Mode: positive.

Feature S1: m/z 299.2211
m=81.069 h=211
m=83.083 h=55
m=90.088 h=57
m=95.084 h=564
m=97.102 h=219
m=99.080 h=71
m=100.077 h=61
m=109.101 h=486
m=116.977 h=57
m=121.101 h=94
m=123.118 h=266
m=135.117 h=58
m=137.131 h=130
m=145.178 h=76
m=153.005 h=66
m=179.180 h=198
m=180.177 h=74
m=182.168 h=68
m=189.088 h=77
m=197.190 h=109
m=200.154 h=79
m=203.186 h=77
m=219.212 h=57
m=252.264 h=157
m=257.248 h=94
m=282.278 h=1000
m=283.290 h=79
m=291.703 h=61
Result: Ion formula probably C17H31O4+. A better scan would help confirm this. Retention 4.9 min.

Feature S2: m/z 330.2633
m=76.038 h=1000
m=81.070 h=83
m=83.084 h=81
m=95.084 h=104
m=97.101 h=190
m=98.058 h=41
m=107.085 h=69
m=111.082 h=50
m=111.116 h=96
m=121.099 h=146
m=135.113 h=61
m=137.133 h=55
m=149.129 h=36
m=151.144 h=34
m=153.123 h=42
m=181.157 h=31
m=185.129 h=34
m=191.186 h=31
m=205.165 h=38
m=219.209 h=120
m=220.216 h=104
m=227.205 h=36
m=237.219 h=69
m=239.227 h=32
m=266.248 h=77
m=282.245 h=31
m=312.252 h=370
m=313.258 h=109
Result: [M+H]+ of C18H35NO4; probably 3-hydroxyhexadecanoyl glycine, CCCCCCCCCCCCCC(O)CC(=O)NCC(=O)O or a near isomer. Likely class: Carboxylic acids and derivatives. Retention 4.9 min.
Structure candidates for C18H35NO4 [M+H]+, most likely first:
- 3-hydroxyhexadecanoyl glycine, CCCCCCCCCCCCCC(O)CC(=O)NCC(=O)O (0.78)
- something else (0.22)

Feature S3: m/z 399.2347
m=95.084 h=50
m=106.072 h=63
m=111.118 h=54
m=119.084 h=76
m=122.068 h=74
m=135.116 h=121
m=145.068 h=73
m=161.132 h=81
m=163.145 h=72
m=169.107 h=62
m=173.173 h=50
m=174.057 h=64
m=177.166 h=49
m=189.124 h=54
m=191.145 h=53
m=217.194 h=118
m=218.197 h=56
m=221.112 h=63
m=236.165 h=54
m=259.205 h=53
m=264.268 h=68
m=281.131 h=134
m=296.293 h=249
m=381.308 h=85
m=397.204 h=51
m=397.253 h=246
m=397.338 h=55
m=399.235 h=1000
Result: Ion formula probably C19H36NaO7+. Another ion of the same compound would help confirm this. Retention 5.0 min.

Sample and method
Species: Homo sapiens
Acquired on: maXis
Extract: 90% ethanol
Material: feces (swab extract)
Project: AMG 500 09202016
